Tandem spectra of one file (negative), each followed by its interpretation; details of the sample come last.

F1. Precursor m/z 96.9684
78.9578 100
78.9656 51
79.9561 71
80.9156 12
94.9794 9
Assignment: Likely inorganic or metal-containing ion. The spectrum may be mixed. Retention 16.8 min. Energy setting: 35.

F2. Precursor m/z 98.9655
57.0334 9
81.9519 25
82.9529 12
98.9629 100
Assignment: Likely inorganic or metal-containing ion. This scan alone may not settle the call. Retention 16.8 min. Energy setting: 35.

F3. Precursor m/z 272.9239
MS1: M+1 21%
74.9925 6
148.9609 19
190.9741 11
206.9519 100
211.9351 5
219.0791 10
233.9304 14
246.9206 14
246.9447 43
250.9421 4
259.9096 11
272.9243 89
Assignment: Likely inorganic or metal-containing ion. Retention 16.8 min. Energy setting: 35.

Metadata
Mass spectrometer: Q Exactive
Latitude and longitude as deposited: 48.15 N, 123.01 W
Method: HILIC negative mode DDA
Setting: Puget Sound seawater, 8 m depth, summer
Treatment: 13C7,15N-labelled homarine
Time: 12 hours
Material: marine particulate matter on filter
Dose: 90 nM
Study: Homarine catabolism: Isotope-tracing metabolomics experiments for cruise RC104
